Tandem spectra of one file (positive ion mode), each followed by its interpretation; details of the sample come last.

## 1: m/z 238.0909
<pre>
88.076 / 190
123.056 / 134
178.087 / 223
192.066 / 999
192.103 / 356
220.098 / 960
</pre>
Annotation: Low-mass fragments fit 88.076 C4H10NO+. Collision energy 30.

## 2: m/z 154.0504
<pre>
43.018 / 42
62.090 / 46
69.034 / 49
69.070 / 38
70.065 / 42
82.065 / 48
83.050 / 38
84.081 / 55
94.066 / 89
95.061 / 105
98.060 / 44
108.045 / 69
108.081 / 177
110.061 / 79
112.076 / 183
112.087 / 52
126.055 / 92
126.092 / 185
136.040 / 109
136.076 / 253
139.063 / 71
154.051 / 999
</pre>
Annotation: Likely formula C7H7NO3 ([M+H]+, ion C7H8NO3+). Collision energy 40.

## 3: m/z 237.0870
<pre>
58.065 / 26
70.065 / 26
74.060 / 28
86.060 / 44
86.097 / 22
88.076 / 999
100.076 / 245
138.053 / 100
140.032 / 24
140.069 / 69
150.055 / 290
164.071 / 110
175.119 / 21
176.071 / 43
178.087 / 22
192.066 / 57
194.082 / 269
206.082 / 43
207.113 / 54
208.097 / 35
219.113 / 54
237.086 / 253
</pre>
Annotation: Tentative composition C11H13N2O4+. This scan alone may not settle the call. Collision energy 30.

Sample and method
Instrument: Thermo Orbitrap Exploris 480
Preparation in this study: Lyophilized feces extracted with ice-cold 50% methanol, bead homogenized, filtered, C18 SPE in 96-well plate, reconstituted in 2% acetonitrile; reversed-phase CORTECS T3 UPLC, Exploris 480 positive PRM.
Sample: clinical group: healthy control; material: feces; extract: 50% methanol, C18 solid phase extraction; sample source: Fecal sample; chromatography: Reversed phase; CORTECS UPLC T3 (50 x 2.1mm, 1.6um)
Dataset: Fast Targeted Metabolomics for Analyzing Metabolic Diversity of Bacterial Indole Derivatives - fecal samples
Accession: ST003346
